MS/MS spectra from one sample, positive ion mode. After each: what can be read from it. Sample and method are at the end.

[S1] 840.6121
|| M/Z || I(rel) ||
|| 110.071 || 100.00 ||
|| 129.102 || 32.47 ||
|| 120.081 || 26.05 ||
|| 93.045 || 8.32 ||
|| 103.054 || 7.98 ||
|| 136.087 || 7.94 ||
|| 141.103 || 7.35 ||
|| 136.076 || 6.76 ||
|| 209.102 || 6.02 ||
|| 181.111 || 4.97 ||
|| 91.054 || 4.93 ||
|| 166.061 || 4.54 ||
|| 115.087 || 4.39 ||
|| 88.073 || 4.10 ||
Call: Fragments with one fitting formula: 136.087 C7H10N3+, 136.076 C8H10NO+, 129.102 C6H13N2O+, 120.081 C8H10N+, 110.071 C5H8N3+, 103.054 C8H7+, 93.045 C5H5N2+. Formula: undetermined. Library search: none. The spectrum may be mixed. Retention time: 15.1 min. Energy setting: 50.

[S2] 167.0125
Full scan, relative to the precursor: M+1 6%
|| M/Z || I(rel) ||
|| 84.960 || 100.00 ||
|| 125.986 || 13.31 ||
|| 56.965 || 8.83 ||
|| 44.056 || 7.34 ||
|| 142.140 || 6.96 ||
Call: Reads as inorganic or metal-containing ion. Retention time: 15.1 min. Energy setting: 50.

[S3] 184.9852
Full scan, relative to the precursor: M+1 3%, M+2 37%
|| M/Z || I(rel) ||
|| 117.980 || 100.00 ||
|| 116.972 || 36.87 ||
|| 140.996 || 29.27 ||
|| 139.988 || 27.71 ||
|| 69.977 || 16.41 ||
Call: Reads as inorganic or metal-containing ion. Retention time: 15.1 min. Energy setting: 50.

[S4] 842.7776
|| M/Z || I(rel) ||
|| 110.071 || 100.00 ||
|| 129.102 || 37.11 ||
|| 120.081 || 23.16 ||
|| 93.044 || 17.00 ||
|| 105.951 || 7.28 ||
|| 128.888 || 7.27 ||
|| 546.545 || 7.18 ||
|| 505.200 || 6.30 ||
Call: Fragments with one fitting formula: 129.102 C6H13N2O+, 110.071 C5H8N3+, 93.044 C5H5N2+. Formula: undetermined. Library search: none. The spectrum may be mixed. Retention time: 15.1 min. Energy setting: 50.

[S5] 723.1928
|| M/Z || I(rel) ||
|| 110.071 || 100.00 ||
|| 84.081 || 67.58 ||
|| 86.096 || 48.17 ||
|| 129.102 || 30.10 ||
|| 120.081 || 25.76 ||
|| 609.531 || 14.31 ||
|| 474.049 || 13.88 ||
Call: Fragments with one fitting formula: 129.102 C6H13N2O+, 120.081 C8H10N+, 110.071 C5H8N3+, 86.096 C5H12N+, 84.081 C5H10N+. Formula: undetermined. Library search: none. The spectrum may be mixed. Retention time: 15.1 min. Energy setting: 50.

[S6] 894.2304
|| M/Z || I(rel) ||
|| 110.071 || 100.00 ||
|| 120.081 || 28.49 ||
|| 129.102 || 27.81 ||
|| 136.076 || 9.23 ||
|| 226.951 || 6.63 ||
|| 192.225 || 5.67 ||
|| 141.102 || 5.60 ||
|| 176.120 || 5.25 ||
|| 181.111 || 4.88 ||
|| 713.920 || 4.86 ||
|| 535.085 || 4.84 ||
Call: Fragments with one fitting formula: 141.102 C7H13N2O+, 136.076 C8H10NO+, 129.102 C6H13N2O+, 120.081 C8H10N+, 110.071 C5H8N3+. Formula: undetermined. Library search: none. The spectrum may be mixed. Retention time: 15.1 min. Energy setting: 50.

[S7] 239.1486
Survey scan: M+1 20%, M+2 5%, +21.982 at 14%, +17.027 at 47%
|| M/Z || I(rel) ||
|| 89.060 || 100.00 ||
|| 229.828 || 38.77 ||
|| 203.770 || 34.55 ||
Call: Tentatively pentaethylene glycol, OCCOCCOCCOCCOCCO (C10H22O6, [M+H]+). Retention time: 15.1 min. Energy setting: 50.
Candidates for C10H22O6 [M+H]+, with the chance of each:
- 0.52 pentaethylene glycol, OCCOCCOCCOCCOCCO
- 0.48 other
Assigned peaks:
- 89.060 C4H9O2+

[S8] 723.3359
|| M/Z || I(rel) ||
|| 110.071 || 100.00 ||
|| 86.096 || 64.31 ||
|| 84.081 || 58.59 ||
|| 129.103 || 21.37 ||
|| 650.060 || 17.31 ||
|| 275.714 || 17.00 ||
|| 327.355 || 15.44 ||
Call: Fragments with one fitting formula: 129.103 C6H13N2O+, 110.071 C5H8N3+, 86.096 C5H12N+, 84.081 C5H10N+. Formula: undetermined. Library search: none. The spectrum may be mixed. Retention time: 15.1 min. Energy setting: 50.

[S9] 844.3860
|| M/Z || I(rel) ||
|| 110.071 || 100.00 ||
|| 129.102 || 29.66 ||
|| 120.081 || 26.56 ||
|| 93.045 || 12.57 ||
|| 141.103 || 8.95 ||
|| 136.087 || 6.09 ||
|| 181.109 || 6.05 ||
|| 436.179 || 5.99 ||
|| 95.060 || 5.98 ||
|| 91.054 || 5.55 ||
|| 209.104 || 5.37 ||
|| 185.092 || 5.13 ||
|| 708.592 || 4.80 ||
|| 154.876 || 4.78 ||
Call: Fragments with one fitting formula: 136.087 C7H10N3+, 129.102 C6H13N2O+, 120.081 C8H10N+, 110.071 C5H8N3+, 95.060 C5H7N2+, 93.045 C5H5N2+, 91.054 C7H7+. Formula: undetermined. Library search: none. The spectrum may be mixed. Retention time: 15.1 min. Energy setting: 50.

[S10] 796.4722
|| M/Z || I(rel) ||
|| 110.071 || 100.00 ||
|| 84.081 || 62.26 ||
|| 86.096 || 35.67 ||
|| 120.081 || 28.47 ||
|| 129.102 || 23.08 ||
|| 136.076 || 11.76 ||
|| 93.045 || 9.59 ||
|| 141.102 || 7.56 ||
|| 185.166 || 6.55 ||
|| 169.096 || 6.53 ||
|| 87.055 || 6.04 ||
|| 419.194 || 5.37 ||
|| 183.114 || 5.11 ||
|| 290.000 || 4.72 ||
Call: Fragments with one fitting formula: 141.102 C7H13N2O+, 136.076 C8H10NO+, 129.102 C6H13N2O+, 120.081 C8H10N+, 110.071 C5H8N3+, 93.045 C5H5N2+, 87.055 C3H7N2O+, 86.096 C5H12N+, 84.081 C5H10N+. Formula: undetermined. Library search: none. The spectrum may be mixed. Retention time: 15.1 min. Energy setting: 50.

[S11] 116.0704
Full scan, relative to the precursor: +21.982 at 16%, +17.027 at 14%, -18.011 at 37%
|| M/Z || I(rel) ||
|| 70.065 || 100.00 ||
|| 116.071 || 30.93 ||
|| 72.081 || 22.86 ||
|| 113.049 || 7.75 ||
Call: Ion C5H10NO2+, likely [M+H]+ of C5H9NO2; structure open. Likely class: Carboxylic acids and derivatives. Retention time: 15.1 min. Energy setting: 50.
Candidates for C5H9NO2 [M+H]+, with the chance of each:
- 0.37 Proline, O=C(O)C1CCCN1
- 0.03 3-amino-4,4-dimethyloxetan-2-one, CC1(C)OC(=O)C1N
- 0.60 other
Assigned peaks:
- 70.065 C4H8N+ loss of CH2O2
- 72.081 C4H10N+ loss of CO2
- 116.071 C5H10NO2+ (precursor)

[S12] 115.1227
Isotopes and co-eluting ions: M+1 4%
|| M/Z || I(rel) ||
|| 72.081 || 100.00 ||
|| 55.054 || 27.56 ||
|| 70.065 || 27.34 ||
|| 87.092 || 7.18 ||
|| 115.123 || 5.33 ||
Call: Ion C6H15N2+, likely [M+H]+ of C6H14N2; structure open. Retention time: 15.1 min. Energy setting: 50.
Candidates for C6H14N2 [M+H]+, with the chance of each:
- 0.05 2,4,5-trimethylimidazolidine, CC1NC(C)C(C)N1
- 0.04 2-methyl-1,3-diazepane, CC1NCCCCN1
- 0.04 N'-ethenylbutane-1,4-diamine, C=CNCCCCN
- 0.03 2-(aziridin-1-yl)-2-methylpropan-1-amine, CC(C)(CN)N1CC1
- 0.84 other
Assigned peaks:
- 55.054 C4H7+ loss of C2H8N2
- 70.065 C4H8N+ loss of C2H7N
- 72.081 C4H10N+ loss of C2H5N
- 87.092 C4H11N2+ loss of C2H4
- 115.123 C6H15N2+ (precursor)

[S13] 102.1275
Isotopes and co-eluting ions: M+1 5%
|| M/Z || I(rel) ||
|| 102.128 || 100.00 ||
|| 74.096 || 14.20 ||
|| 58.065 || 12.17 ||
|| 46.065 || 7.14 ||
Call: [M+H]+ of C6H15N, probably Triethylamine, CCN(CC)CC. Likely class: Organonitrogen compounds. Retention time: 15.1 min. Energy setting: 50.
Candidates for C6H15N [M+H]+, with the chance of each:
- 0.71 Triethylamine, CCN(CC)CC
- 0.29 other
Assigned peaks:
- 46.065 C2H8N+ loss of C4H8
- 58.065 C3H8N+ loss of C3H8
- 74.096 C4H12N+ loss of C2H4
- 102.128 C6H16N+ (precursor)

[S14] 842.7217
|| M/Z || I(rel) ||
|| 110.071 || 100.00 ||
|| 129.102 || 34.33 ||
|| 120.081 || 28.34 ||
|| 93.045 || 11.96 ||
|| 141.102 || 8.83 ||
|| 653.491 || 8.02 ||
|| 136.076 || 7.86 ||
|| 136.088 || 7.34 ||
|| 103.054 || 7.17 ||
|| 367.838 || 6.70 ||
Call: Fragments with one fitting formula: 141.102 C7H13N2O+, 136.076 C8H10NO+, 129.102 C6H13N2O+, 120.081 C8H10N+, 110.071 C5H8N3+, 103.054 C8H7+, 93.045 C5H5N2+. Formula: undetermined. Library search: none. The spectrum may be mixed. Retention time: 15.1 min. Energy setting: 50.

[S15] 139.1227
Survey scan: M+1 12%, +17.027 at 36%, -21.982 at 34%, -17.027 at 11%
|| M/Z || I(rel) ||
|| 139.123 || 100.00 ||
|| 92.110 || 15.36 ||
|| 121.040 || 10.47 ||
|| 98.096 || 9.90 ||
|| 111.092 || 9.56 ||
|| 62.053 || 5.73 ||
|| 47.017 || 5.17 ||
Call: Ion formula C8H15N2+; adduct and structure open. Retention time: 15.1 min. Energy setting: 50.

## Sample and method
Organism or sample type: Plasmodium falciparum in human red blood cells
Acquired on: Thermo Orbitrap Exploris 240
Dose: 41 µM
Time: 8 h
Strain: PfD7-GFP
Health: infected
Material: red blood cells
Sample: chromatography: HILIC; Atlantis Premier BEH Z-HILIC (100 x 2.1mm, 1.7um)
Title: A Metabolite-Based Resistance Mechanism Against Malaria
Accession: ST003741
